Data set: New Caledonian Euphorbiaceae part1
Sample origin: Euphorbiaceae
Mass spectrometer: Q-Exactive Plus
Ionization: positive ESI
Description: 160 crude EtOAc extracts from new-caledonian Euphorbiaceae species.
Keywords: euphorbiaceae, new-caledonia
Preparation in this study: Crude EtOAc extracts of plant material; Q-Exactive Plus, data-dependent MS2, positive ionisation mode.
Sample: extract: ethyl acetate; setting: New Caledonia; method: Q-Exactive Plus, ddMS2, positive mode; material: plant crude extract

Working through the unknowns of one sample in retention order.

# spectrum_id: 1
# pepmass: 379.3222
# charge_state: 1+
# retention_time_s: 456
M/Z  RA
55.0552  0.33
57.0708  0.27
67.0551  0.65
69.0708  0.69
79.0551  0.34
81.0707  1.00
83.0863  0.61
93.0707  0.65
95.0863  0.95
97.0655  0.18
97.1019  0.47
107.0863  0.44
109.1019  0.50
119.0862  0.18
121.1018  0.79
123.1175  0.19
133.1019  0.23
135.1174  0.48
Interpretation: By mass alone: 133.1019 C10H13+, 123.1175 C9H15+, 119.0862 C9H11+, 109.1019 C8H13+, 107.0863 C8H11+, 97.1019 C7H13+, 97.0655 C6H9O+, 95.0863 C7H11+.

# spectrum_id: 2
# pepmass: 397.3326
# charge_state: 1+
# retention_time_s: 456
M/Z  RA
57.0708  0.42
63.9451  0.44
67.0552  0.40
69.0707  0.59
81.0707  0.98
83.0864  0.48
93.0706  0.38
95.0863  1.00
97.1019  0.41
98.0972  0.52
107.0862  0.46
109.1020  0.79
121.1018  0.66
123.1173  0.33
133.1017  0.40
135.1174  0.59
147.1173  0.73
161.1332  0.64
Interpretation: By mass alone: 161.1332 C12H17+, 147.1173 C11H15+, 133.1017 C10H13+, 123.1173 C9H15+, 109.1020 C8H13+, 107.0862 C8H11+, 98.0972 C6H12N+, 97.1019 C7H13+, 95.0863 C7H11+, 93.0706 C7H9+.

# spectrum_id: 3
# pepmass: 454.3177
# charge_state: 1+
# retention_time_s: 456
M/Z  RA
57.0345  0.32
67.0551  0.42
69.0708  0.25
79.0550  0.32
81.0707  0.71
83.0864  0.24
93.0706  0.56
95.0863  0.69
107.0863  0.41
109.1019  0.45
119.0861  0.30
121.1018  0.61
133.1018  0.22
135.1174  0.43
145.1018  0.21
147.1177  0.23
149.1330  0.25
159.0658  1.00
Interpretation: By mass alone: 149.1330 C11H17+, 147.1177 C11H15+, 145.1018 C11H13+, 133.1018 C10H13+, 119.0861 C9H11+, 109.1019 C8H13+, 107.0863 C8H11+, 93.0706 C7H9+, 79.0550 C6H7+.

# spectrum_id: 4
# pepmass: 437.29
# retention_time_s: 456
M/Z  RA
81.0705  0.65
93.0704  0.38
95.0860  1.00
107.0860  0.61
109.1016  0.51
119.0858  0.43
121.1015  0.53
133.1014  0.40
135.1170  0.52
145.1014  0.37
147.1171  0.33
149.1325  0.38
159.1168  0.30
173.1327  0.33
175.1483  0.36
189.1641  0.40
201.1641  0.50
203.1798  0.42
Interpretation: By mass alone: 173.1327 C13H17+, 159.1168 C12H15+, 149.1325 C11H17+, 147.1171 C11H15+, 145.1014 C11H13+, 133.1014 C10H13+, 119.0858 C9H11+, 109.1016 C8H13+, 107.0860 C8H11+, 95.0860 C7H11+, 93.0704 C7H9+, 81.0705 C6H9+.

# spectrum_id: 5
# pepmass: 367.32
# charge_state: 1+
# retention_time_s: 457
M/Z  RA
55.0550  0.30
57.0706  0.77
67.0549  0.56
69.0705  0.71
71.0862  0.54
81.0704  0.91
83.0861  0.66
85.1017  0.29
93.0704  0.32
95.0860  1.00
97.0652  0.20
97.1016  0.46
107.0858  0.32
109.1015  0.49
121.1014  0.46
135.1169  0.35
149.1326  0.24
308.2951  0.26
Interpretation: By mass alone: 149.1326 C11H17+, 109.1015 C8H13+, 107.0858 C8H11+, 97.1016 C7H13+, 97.0652 C6H9O+, 95.0860 C7H11+, 93.0704 C7H9+, 85.1017 C6H13+, 83.0861 C6H11+, 81.0704 C6H9+, 71.0862 C5H11+, 69.0705 C5H9+, 67.0549 C5H7+.

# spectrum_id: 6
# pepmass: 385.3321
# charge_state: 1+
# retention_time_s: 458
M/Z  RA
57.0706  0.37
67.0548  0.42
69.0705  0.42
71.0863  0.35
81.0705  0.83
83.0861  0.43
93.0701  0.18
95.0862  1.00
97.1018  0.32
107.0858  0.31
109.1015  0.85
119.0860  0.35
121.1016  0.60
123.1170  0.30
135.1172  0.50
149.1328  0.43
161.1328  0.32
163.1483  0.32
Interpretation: By mass alone: 163.1483 C12H19+, 161.1328 C12H17+, 149.1328 C11H17+, 123.1170 C9H15+, 119.0860 C9H11+, 109.1015 C8H13+, 107.0858 C8H11+, 97.1018 C7H13+, 95.0862 C7H11+, 93.0701 C7H9+, 83.0861 C6H11+, 81.0705 C6H9+, 71.0863 C5H11+, 69.0705 C5H9+, 67.0548 C5H7+, 57.0706 C4H9+.

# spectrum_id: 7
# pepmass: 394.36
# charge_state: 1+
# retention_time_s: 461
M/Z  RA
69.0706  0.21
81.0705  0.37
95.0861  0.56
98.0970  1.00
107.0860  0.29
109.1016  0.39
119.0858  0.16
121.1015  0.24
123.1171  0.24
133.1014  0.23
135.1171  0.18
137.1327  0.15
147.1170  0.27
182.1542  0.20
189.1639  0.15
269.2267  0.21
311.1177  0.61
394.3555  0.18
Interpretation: By mass alone: 147.1170 C11H15+, 137.1327 C10H17+, 133.1014 C10H13+, 123.1171 C9H15+, 119.0858 C9H11+, 109.1016 C8H13+, 107.0860 C8H11+, 98.0970 C6H12N+, 95.0861 C7H11+, 81.0705 C6H9+, 69.0706 C5H9+.

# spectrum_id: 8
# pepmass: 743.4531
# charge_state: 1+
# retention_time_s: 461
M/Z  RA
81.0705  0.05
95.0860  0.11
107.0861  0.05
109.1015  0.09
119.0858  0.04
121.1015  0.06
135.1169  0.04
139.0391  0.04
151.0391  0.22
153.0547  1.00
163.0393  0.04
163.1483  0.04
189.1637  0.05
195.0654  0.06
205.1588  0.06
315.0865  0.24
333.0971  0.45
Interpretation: By mass alone: 153.0547 C8H9O3+, 109.1015 C8H13+, 107.0861 C8H11+, 95.0860 C7H11+, 81.0705 C6H9+.

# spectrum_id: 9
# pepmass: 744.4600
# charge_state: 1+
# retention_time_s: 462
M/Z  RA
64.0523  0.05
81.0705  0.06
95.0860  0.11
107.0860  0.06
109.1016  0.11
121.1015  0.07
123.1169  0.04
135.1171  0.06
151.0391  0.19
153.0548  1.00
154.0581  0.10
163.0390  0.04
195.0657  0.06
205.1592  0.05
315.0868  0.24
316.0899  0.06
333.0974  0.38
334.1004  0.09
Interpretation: By mass alone: 153.0548 C8H9O3+, 109.1016 C8H13+, 107.0860 C8H11+, 95.0860 C7H11+, 81.0705 C6H9+.

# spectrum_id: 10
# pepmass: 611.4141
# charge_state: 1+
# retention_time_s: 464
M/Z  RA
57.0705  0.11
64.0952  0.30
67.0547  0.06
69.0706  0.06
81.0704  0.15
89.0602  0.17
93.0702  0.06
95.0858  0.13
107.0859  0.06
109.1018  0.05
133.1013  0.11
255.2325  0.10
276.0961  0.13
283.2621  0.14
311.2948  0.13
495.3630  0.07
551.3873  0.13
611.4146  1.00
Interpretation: By mass alone: 133.1013 C10H13+, 109.1018 C8H13+, 107.0859 C8H11+, 95.0858 C7H11+, 93.0702 C7H9+, 89.0602 C4H9O2+, 81.0704 C6H9+, 69.0706 C5H9+, 67.0547 C5H7+, 57.0705 C4H9+.

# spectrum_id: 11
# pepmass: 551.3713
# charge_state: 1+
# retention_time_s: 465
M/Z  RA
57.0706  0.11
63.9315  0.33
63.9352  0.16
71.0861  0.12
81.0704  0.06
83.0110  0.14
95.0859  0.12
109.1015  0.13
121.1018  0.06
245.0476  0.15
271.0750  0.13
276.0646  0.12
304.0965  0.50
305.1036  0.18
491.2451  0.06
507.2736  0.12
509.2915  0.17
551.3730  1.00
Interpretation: By mass alone: 109.1015 C8H13+, 95.0859 C7H11+, 81.0704 C6H9+, 71.0861 C5H11+, 57.0706 C4H9+.

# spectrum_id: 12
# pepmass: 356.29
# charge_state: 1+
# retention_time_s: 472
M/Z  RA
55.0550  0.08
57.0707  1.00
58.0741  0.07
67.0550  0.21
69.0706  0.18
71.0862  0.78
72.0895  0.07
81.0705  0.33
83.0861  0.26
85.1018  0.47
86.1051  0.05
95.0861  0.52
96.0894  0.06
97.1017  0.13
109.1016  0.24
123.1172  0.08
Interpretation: By mass alone: 123.1172 C9H15+, 109.1016 C8H13+, 97.1017 C7H13+, 95.0861 C7H11+, 85.1018 C6H13+, 83.0861 C6H11+, 81.0705 C6H9+, 71.0862 C5H11+, 69.0706 C5H9+, 67.0550 C5H7+.

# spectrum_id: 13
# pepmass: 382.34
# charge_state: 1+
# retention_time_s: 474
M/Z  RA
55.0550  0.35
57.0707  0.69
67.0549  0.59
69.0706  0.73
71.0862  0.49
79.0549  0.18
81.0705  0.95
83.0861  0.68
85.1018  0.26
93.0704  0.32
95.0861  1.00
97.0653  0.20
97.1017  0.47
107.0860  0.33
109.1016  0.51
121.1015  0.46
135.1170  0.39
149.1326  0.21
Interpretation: Ion formula probably C24H45O3+. The selected precursor is its M+1 isotope peak. (p = 0.86)

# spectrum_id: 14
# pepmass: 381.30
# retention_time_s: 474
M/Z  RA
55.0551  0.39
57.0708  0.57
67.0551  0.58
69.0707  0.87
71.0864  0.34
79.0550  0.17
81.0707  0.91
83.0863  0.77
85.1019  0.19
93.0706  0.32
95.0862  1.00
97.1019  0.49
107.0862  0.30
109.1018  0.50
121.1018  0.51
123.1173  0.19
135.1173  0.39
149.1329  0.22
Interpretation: By mass alone: 149.1329 C11H17+, 123.1173 C9H15+, 109.1018 C8H13+, 107.0862 C8H11+, 97.1019 C7H13+, 95.0862 C7H11+, 93.0706 C7H9+, 85.1019 C6H13+, 83.0863 C6H11+.

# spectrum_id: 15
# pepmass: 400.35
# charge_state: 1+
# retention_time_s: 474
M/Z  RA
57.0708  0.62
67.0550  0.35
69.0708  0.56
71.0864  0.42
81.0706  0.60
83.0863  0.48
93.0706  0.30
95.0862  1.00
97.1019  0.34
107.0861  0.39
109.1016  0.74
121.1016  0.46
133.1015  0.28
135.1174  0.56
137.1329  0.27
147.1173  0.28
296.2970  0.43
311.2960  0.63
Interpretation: Ion C24H47O4+, likely [M+H]+ of C24H46O4; structure open. The selected precursor is its M+1 isotope peak. (p = 0.80)

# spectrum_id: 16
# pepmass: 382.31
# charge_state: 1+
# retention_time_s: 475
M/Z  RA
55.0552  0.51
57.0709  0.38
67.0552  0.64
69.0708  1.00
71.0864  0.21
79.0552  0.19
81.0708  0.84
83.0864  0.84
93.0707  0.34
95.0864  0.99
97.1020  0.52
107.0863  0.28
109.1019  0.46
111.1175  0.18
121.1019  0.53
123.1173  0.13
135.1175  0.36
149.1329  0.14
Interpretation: By mass alone: 149.1329 C11H17+, 123.1173 C9H15+, 111.1175 C8H15+, 109.1019 C8H13+, 107.0863 C8H11+.

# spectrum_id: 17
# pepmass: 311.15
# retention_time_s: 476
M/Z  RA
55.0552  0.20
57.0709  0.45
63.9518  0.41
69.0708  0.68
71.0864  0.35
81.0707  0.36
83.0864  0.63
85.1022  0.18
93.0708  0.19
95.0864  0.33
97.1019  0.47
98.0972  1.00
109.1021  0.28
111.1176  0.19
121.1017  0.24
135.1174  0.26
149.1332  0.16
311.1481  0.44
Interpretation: By mass alone: 149.1332 C11H17+, 111.1176 C8H15+, 97.1019 C7H13+.

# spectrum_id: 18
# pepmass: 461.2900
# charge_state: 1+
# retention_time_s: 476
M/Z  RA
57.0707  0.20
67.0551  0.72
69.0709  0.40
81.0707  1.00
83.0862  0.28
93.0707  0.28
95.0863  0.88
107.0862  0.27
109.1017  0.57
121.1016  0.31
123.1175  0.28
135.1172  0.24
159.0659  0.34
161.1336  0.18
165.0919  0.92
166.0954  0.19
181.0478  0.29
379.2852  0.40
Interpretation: By mass alone: 165.0919 C10H13O2+, 123.1175 C9H15+, 109.1017 C8H13+, 107.0862 C8H11+, 95.0863 C7H11+, 83.0862 C6H11+.

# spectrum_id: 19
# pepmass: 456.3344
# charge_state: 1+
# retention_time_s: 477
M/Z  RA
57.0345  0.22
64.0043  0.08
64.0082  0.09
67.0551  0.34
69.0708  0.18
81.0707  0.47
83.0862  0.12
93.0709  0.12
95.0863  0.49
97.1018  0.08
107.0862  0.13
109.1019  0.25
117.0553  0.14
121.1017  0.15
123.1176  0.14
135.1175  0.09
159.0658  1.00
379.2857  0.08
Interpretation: By mass alone: 123.1176 C9H15+, 117.0553 C5H9O3+, 109.1019 C8H13+, 107.0862 C8H11+, 97.1018 C7H13+, 95.0863 C7H11+, 83.0862 C6H11+.

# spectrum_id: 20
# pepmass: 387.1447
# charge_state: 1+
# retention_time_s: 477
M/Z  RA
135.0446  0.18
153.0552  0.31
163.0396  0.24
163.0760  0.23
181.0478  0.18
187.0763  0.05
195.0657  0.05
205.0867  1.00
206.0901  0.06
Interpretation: By mass alone: 153.0552 C8H9O3+.

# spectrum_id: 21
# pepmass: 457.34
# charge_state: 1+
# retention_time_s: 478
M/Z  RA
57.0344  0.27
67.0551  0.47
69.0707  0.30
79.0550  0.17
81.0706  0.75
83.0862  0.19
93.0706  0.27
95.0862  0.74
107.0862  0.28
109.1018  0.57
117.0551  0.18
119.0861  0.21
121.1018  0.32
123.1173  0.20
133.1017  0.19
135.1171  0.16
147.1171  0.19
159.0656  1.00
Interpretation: By mass alone: 159.0656 C7H11O4+, 147.1171 C11H15+, 133.1017 C10H13+, 123.1173 C9H15+, 119.0861 C9H11+, 117.0551 C5H9O3+, 109.1018 C8H13+, 107.0862 C8H11+, 95.0862 C7H11+, 93.0706 C7H9+, 83.0862 C6H11+, 81.0706 C6H9+, 79.0550 C6H7+.

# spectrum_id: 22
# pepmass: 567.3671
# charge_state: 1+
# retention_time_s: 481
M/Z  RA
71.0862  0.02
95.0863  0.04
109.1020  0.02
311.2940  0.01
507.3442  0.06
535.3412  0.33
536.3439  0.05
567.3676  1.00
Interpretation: By mass alone: 95.0863 C7H11+, 71.0862 C5H11+.

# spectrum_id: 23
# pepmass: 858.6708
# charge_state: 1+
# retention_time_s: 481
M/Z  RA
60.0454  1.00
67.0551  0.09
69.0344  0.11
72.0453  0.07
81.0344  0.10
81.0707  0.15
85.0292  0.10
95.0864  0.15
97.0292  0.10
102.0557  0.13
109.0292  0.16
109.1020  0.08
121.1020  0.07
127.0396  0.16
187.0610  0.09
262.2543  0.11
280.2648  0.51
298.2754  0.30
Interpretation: By mass alone: 127.0396 C6H7O3+, 109.0292 C6H5O2+, 102.0557 C4H8NO2+, 97.0292 C5H5O2+.

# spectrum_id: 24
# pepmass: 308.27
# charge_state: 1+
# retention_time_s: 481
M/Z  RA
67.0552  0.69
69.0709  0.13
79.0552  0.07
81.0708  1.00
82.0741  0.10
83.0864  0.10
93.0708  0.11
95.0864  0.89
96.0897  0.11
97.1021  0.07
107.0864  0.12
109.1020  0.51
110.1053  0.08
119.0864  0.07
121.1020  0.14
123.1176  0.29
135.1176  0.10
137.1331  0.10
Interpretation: By mass alone: 137.1331 C10H17+, 123.1176 C9H15+.

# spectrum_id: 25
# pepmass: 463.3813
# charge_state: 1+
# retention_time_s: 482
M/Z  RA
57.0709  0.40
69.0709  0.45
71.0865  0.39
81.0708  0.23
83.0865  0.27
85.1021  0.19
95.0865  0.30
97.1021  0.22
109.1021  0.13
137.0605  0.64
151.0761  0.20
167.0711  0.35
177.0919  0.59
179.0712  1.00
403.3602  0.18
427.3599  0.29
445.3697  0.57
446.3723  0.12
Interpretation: By mass alone: 167.0711 C9H11O3+, 151.0761 C9H11O2+, 137.0605 C8H9O2+.
